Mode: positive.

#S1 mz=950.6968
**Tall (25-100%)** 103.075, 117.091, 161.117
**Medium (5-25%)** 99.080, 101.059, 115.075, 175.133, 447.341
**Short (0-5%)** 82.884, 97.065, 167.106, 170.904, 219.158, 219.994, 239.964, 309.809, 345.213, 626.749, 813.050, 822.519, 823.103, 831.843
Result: By mass alone: 161.117 C8H17O3+, 117.091 C6H13O2+, 115.075 C6H11O2+, 103.075 C5H11O2+, 101.059 C5H9O2+, 99.080 C6H11O+. Retention time: 626 s.

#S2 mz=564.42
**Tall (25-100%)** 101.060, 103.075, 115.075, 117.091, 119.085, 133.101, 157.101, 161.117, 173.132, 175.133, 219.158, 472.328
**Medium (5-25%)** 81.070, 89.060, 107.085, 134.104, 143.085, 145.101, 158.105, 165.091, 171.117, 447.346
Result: By mass alone: 173.132 C13H17+, 171.117 C13H15+, 165.091 C10H13O2+, 161.117 C8H17O3+, 157.101 C12H13+, 143.085 C11H11+, 119.085 C9H11+, 117.091 C6H13O2+, 115.075 C6H11O2+, 107.085 C8H11+, 103.075 C5H11O2+, 101.060 C5H9O2+, 89.060 C4H9O2+, 81.070 C6H9+. Possible markers: 89.060 (polyethylene glycol unit). Retention time: 641 s.

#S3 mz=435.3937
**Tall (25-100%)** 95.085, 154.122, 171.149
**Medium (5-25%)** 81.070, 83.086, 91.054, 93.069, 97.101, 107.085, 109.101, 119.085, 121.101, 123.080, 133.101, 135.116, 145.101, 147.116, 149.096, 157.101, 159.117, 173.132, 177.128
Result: By mass alone: 173.132 C13H17+, 171.149 C9H19N2O+, 159.117 C12H15+, 157.101 C12H13+, 154.122 C9H16NO+, 149.096 C10H13O+, 147.116 C11H15+, 135.116 C10H15+, 123.080 C8H11O+, 121.101 C9H13+, 119.085 C9H11+, 109.101 C8H13+, 107.085 C8H11+, 97.101 C7H13+, 95.085 C7H11+, 93.069 C7H9+, 91.054 C7H7+, 83.086 C6H11+, 81.070 C6H9+. Retention time: 659 s.

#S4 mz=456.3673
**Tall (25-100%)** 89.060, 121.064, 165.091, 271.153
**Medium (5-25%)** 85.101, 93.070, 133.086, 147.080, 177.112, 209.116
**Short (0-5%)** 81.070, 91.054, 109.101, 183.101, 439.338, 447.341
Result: By mass alone: 165.091 C10H13O2+, 121.064 C8H9O+, 93.070 C7H9+, 89.060 C4H9O2+, 85.101 C6H13+. Possible markers: 89.060 (polyethylene glycol unit). Retention time: 670 s.

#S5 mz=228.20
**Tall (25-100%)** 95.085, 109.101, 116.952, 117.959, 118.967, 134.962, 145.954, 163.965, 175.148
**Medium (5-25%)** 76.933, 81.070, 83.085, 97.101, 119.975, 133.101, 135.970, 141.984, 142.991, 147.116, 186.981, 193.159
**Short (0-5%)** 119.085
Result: No confident match or formula. Retention time: 682 s.

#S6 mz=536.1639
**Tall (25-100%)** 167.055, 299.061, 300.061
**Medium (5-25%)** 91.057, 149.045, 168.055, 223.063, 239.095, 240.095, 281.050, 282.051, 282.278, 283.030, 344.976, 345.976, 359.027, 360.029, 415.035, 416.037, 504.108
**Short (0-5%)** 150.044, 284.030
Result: By mass alone: 168.055 C10H6N3+, 149.045 C5H9O5+. Retention time: 721 s.
